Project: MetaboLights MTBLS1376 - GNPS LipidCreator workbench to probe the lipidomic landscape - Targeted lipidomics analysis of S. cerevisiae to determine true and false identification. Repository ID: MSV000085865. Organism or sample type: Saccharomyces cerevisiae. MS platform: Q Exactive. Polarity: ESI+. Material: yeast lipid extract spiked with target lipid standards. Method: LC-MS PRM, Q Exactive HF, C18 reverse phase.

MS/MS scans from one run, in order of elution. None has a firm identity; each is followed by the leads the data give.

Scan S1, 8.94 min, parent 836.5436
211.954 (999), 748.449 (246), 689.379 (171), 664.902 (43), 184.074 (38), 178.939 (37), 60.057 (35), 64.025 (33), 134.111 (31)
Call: Best ion formula, uncertain: C46H79NO10P+. Some main peaks are unassigned, so the spectrum may be mixed.

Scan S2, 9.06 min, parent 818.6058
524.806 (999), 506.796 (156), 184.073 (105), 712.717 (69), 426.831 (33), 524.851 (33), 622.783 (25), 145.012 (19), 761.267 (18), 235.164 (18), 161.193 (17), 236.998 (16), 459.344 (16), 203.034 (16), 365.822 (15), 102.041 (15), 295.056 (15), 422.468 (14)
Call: Best ion formula, uncertain: C48H85NO7P+. This spectrum alone may not be enough to confirm it. Some main peaks are unassigned, so the spectrum may be mixed.

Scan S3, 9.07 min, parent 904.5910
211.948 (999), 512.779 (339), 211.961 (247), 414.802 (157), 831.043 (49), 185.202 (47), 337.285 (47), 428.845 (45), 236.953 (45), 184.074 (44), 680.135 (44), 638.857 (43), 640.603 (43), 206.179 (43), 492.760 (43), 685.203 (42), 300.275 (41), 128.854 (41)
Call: Best ion formula, uncertain: C47H87NO13P+. Some main peaks are unassigned, so the spectrum may be mixed.

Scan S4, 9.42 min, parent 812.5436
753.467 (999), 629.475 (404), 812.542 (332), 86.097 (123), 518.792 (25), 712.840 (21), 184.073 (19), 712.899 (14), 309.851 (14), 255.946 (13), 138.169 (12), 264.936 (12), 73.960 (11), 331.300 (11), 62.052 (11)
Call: Best ion formula, uncertain: C44H79NO10P+. This spectrum alone may not be enough to confirm it.

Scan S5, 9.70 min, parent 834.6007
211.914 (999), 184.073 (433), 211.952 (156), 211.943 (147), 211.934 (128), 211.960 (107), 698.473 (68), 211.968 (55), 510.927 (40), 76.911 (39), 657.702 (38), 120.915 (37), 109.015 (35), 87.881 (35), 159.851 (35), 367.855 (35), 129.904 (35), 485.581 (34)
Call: Best ion formula, uncertain: C48H85NO8P+. Some main peaks are unassigned, so the spectrum may be mixed.

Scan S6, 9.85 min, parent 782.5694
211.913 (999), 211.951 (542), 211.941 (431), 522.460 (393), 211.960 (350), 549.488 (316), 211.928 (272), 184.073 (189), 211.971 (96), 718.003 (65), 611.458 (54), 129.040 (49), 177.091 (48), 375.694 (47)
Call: Best ion formula, uncertain: C44H81NO8P+. Some main peaks are unassigned, so the spectrum may be mixed.

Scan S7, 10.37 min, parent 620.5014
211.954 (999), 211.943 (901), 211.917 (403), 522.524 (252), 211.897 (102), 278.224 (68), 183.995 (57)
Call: Best ion formula, uncertain: C34H71NO6P+. Some main peaks are unassigned, so the spectrum may be mixed.

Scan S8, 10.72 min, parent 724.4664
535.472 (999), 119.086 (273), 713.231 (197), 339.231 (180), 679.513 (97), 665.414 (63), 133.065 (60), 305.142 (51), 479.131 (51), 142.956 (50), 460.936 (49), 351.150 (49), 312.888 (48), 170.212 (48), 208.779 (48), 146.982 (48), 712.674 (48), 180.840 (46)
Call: Formula candidates: C36H70NO11S+ (score 0.53, explains 47%). Assuming C36H70NO11S+: main product ions: 535.472 C34H63O4+, 339.231 C23H31O2+, 305.142 C14H25O5S+, 133.065 C9H9O+, 119.086 C9H11+.
